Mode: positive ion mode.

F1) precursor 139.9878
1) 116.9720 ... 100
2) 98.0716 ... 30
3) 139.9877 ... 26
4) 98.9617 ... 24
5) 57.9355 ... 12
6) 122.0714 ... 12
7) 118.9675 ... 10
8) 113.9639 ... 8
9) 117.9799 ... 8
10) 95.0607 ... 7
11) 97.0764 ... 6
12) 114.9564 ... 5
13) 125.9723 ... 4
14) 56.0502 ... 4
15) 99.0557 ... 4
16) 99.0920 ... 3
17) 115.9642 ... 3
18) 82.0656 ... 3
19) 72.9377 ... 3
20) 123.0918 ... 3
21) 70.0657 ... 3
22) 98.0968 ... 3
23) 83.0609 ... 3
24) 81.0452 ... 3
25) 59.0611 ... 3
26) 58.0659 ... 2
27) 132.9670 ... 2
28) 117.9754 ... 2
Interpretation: Reads as inorganic or metal-containing ion. Confidence 0.80. Eluted at 8.2 min.

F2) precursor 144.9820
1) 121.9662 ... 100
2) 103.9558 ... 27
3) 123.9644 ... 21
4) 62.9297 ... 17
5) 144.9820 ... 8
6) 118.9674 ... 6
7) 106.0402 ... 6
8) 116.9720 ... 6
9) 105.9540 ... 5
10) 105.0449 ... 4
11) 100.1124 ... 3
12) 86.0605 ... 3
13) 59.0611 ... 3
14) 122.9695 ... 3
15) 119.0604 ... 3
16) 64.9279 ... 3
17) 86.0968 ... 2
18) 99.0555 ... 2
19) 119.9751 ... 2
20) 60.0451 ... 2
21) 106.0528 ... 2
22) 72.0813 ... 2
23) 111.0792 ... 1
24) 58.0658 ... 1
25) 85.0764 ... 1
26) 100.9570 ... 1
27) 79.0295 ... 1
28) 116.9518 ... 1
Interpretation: Reads as inorganic or metal-containing ion. Confidence 0.80. Eluted at 7.9 min.

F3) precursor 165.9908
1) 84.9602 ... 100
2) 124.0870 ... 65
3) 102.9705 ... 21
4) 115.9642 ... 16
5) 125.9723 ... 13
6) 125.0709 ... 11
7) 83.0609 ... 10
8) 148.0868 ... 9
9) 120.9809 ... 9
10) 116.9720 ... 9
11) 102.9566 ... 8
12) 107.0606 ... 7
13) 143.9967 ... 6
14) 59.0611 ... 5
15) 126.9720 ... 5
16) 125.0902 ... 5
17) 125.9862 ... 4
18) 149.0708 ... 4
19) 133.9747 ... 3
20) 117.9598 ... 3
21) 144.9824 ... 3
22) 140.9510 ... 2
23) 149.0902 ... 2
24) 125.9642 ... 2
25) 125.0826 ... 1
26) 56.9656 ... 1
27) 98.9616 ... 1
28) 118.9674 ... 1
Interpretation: Reads as inorganic or metal-containing ion. This scan alone may not settle the call. Confidence 0.78. Eluted at 8.3 min.

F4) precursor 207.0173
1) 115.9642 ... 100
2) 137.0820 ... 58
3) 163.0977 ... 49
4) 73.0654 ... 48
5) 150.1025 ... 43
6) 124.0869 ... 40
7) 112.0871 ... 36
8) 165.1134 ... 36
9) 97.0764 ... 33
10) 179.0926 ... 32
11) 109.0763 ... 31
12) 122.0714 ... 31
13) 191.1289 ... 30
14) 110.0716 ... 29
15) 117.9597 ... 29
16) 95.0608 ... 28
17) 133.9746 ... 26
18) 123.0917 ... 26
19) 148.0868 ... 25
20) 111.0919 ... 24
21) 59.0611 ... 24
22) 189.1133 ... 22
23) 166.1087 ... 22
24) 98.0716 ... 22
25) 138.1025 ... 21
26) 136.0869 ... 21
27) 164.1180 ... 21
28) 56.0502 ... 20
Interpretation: Reads as inorganic or metal-containing ion. This scan alone may not settle the call. Confidence 0.78. Eluted at 8.1 min.

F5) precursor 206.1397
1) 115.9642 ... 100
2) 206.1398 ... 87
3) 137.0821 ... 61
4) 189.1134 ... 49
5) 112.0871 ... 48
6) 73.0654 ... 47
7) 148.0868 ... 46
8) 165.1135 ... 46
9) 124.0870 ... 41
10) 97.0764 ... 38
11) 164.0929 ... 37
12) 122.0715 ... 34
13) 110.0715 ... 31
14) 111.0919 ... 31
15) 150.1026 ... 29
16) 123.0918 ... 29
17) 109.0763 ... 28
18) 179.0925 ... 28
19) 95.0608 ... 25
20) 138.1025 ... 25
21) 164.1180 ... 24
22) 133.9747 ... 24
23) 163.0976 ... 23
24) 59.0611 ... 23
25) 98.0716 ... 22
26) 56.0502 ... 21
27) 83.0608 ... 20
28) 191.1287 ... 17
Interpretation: Tentative composition C10H16N5+. Confidence 0.68. Eluted at 8.0 min.
Assigned peaks: 56.0502 = C3H6N+; 59.0611 = C2H7N2+; 83.0608 = C4H7N2+; 95.0608 = C5H7N2+; 97.0764 = C5H9N2+; 98.0716 = C4H8N3+; 109.0763 = C6H9N2+ (loss of C4H7N3); 110.0715 = C5H8N3+ (loss of C5H8N2); 111.0919 = C6H11N2+ (loss of C4H5N3); 112.0871 = C5H10N3+ (loss of C5H6N2); 122.0715 = C6H8N3+ (loss of C4H8N2); 123.0918 = C7H11N2+ (loss of C3H5N3); 124.0870 = C6H10N3+ (loss of C4H6N2); 137.0821 = C6H9N4+ (loss of C4H7N); 138.1025 = C7H12N3+ (loss of C3H4N2); 148.0868 = C8H10N3+ (loss of C2H6N2); 150.1026 = C8H12N3+ (loss of C2H4N2); 163.0976 = C8H11N4+ (loss of C2H5N); 164.0929 = C7H10N5+ (loss of C3H6); 164.1180 = C9H14N3+ (loss of CH2N2); 165.1135 = C8H13N4+ (loss of C2H3N); 189.1134 = C10H13N4+ (loss of NH3); 206.1398 = precursor

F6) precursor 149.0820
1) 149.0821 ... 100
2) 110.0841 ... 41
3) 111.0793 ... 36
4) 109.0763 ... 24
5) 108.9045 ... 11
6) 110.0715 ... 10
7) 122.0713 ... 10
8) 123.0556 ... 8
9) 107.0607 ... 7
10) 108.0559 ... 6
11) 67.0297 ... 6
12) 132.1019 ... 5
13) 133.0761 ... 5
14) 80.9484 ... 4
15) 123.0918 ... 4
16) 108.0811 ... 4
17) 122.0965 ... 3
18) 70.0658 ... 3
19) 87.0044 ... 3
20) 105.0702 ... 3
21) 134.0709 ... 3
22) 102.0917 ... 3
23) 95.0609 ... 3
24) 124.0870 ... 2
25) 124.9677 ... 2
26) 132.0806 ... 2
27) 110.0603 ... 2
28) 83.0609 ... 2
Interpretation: Ion C7H9N4+, likely [M+H]+ of C7H8N4; structure open. Eluted at 8.3 min.

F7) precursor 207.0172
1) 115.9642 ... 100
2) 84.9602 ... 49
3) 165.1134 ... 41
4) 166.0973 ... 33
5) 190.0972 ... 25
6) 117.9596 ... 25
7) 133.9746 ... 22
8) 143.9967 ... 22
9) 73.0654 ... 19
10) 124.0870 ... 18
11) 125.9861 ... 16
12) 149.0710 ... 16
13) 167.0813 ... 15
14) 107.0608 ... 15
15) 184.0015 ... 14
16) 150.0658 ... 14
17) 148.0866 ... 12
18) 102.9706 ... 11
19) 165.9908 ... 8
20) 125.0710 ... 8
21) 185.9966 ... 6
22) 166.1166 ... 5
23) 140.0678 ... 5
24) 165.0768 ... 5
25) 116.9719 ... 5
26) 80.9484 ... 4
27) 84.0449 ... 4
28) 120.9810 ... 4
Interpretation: Reads as inorganic or metal-containing ion. This scan alone may not settle the call. Confidence 0.78. Eluted at 8.3 min.

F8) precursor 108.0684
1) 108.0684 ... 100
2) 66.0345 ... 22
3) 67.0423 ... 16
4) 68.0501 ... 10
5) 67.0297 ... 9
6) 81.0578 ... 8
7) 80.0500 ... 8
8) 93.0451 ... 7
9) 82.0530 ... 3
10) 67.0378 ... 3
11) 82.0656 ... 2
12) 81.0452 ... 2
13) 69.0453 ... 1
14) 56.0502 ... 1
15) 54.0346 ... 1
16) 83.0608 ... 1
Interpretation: Precursor loses HCN to 81.0578. By mass alone: 93.0451 C5H5N2+, 81.0452 C4H5N2+, 80.0500 C5H6N+. Eluted at 8.0 min.

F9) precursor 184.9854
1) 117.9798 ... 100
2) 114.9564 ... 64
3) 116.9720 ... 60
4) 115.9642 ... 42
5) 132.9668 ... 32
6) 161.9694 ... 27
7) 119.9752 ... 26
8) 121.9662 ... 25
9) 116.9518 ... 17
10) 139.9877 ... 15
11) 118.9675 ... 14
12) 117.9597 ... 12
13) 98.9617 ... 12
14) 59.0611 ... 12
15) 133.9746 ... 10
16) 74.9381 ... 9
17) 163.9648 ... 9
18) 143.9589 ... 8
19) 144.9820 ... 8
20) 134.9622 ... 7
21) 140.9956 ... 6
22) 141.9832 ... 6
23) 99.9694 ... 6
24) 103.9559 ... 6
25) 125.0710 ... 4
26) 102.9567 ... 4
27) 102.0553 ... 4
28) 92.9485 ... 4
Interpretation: Reads as inorganic or metal-containing ion. This scan alone may not settle the call. Confidence 0.78. Eluted at 8.3 min.

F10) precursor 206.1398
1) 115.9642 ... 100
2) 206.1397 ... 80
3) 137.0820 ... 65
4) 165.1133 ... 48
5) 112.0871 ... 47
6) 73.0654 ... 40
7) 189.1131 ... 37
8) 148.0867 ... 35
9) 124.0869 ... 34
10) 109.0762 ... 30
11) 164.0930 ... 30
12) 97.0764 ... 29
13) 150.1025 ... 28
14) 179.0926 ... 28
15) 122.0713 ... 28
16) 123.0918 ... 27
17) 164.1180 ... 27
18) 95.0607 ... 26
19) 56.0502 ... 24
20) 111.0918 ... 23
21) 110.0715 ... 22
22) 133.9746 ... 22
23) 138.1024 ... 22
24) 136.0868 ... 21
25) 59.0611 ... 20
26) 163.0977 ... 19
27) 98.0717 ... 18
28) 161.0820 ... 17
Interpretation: Tentative composition C10H16N5+. Confidence 0.68. Eluted at 8.1 min.
Assigned peaks: 56.0502 = C3H6N+; 59.0611 = C2H7N2+; 95.0607 = C5H7N2+; 97.0764 = C5H9N2+; 98.0717 = C4H8N3+; 109.0762 = C6H9N2+ (loss of C4H7N3); 110.0715 = C5H8N3+ (loss of C5H8N2); 111.0918 = C6H11N2+ (loss of C4H5N3); 112.0871 = C5H10N3+ (loss of C5H6N2); 122.0713 = C6H8N3+ (loss of C4H8N2); 123.0918 = C7H11N2+ (loss of C3H5N3); 124.0869 = C6H10N3+ (loss of C4H6N2); 136.0868 = C7H10N3+ (loss of C3H6N2); 137.0820 = C6H9N4+ (loss of C4H7N); 138.1024 = C7H12N3+ (loss of C3H4N2); 148.0867 = C8H10N3+ (loss of C2H6N2); 150.1025 = C8H12N3+ (loss of C2H4N2); 161.0820 = C8H9N4+ (loss of C2H7N); 163.0977 = C8H11N4+ (loss of C2H5N); 164.0930 = C7H10N5+ (loss of C3H6); 164.1180 = C9H14N3+ (loss of CH2N2); 165.1133 = C8H13N4+ (loss of C2H3N); 189.1131 = C10H13N4+ (loss of NH3); 206.1397 = precursor

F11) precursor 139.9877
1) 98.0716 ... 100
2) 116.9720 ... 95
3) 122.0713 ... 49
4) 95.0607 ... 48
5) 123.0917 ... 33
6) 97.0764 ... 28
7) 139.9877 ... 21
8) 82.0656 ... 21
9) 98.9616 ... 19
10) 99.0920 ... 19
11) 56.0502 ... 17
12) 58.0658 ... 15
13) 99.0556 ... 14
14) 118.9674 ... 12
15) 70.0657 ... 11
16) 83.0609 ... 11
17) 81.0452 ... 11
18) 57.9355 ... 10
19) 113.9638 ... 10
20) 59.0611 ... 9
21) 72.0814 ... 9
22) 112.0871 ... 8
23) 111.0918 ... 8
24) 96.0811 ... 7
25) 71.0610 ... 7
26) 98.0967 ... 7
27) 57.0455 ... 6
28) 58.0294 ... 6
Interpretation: Reads as inorganic or metal-containing ion. This scan alone may not settle the call. Confidence 0.78. Eluted at 8.0 min.

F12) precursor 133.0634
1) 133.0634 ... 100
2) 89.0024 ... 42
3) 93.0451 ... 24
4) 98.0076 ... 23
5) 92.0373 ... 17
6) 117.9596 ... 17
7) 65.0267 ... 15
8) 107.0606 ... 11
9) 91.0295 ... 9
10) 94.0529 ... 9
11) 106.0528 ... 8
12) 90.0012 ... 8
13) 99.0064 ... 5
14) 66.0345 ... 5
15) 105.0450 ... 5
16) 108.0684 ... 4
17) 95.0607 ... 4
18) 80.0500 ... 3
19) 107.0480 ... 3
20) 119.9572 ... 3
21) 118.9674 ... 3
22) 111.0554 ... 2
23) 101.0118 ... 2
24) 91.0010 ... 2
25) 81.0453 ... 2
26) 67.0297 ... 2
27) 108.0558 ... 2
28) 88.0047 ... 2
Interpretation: Precursor loses HCN to 106.0528. By mass alone: 105.0450 C6H5N2+, 95.0607 C5H7N2+, 93.0451 C5H5N2+, 91.0295 C5H3N2+, 80.0500 C5H6N+. Eluted at 8.1 min.

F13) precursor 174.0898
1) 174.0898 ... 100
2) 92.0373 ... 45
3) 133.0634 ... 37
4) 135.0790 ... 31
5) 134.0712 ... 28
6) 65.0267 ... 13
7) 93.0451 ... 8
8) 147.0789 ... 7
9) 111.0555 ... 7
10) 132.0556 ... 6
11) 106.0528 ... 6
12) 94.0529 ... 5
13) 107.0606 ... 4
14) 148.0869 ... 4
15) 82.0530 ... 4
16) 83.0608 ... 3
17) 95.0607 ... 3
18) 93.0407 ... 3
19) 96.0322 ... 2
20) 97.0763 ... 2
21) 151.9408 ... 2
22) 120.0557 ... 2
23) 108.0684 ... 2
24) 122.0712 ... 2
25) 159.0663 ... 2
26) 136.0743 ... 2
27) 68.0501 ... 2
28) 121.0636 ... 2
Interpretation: Precursor loses HCN to 147.0789. By mass alone: 134.0712 C7H8N3+, 132.0556 C7H6N3+, 107.0606 C6H7N2+, 95.0607 C5H7N2+. Eluted at 8.0 min.

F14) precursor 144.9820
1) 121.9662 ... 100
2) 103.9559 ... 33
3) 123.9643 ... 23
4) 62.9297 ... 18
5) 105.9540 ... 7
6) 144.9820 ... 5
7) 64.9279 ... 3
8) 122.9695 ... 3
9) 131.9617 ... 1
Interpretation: Reads as inorganic or metal-containing ion. Confidence 0.80. Eluted at 8.3 min.

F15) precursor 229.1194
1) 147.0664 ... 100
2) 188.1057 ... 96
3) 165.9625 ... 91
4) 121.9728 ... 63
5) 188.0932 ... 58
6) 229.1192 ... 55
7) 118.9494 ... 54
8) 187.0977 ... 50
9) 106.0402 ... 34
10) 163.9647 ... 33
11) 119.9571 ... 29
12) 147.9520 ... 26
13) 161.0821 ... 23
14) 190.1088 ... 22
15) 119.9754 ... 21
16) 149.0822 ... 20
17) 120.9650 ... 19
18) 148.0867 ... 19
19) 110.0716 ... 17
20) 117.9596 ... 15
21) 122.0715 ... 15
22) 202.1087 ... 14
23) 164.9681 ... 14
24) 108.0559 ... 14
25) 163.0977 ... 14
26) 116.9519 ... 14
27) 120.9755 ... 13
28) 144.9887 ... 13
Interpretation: Tentative composition C11H13N6+. The call may need more than this one scan. Confidence 0.68. Eluted at 8.2 min.
Assigned peaks: 106.0402 = C5H4N3+; 108.0559 = C5H6N3+; 110.0716 = C5H8N3+; 122.0715 = C6H8N3+; 147.0664 = C7H7N4+ (loss of C4H6N2); 148.0867 = C8H10N3+ (loss of C3H3N3); 149.0822 = C7H9N4+ (loss of C4H4N2); 161.0821 = C8H9N4+ (loss of C3H4N2); 163.0977 = C8H11N4+ (loss of C3H2N2); 187.0977 = C10H11N4+ (loss of CH2N2); 188.0932 = C9H10N5+ (loss of C2H3N); 188.1057 = C10H12N4+•; 202.1087 = C10H12N5+ (loss of HCN); 229.1192 = precursor

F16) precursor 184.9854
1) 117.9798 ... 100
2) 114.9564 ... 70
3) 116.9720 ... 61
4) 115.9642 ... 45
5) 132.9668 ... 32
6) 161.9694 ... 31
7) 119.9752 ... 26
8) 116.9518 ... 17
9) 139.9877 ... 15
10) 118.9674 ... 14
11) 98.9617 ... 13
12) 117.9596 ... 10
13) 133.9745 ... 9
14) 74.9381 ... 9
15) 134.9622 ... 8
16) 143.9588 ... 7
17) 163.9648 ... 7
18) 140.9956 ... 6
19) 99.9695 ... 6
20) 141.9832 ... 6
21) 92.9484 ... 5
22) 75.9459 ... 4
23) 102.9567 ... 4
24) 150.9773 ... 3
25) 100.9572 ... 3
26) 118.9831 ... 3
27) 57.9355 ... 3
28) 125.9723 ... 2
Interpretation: Reads as inorganic or metal-containing ion. Confidence 0.80. Eluted at 8.1 min.

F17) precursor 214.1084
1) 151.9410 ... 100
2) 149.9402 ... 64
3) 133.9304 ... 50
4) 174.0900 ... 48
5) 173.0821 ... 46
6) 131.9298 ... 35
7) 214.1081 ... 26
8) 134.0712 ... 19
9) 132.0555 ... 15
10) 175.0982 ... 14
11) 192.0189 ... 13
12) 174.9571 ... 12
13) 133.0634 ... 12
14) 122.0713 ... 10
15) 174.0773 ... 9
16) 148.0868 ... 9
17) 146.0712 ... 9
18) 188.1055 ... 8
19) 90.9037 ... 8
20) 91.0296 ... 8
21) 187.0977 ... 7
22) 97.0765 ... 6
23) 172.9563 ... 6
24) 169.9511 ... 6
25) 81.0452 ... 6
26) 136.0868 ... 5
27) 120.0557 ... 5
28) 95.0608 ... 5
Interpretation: Composition C11H12N5+; not identified further. This scan alone may not settle the call. Some main peaks are unassigned, so the spectrum may be mixed. Eluted at 8.2 min.

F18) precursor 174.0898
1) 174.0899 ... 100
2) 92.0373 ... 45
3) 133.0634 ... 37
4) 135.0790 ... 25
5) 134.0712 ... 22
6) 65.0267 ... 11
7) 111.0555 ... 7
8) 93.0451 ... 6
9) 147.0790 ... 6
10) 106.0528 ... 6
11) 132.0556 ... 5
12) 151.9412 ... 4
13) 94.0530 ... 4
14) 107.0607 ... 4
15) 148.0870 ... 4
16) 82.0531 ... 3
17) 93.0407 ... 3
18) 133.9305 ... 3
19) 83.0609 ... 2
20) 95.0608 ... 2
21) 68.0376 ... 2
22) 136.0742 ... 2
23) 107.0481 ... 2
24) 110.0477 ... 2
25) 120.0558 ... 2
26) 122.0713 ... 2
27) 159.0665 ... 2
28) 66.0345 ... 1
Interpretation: Precursor loses HCN to 147.0790. By mass alone: 134.0712 C7H8N3+, 132.0556 C7H6N3+, 107.0607 C6H7N2+. Eluted at 8.2 min.

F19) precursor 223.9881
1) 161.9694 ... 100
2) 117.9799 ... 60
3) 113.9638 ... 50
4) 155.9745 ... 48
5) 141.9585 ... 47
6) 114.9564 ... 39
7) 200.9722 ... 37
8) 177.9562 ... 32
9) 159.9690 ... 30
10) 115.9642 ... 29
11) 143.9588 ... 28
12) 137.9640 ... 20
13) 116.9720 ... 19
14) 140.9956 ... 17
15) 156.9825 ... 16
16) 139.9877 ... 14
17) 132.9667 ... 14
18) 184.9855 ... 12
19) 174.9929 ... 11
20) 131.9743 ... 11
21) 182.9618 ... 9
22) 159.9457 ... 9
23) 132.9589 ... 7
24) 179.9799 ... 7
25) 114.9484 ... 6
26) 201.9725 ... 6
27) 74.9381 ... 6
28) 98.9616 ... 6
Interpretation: Reads as inorganic or metal-containing ion. Confidence 0.80. Eluted at 8.2 min.

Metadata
Sample origin: Homo sapiens
Instrument: Q Exactive
Material: blood plasma
Project: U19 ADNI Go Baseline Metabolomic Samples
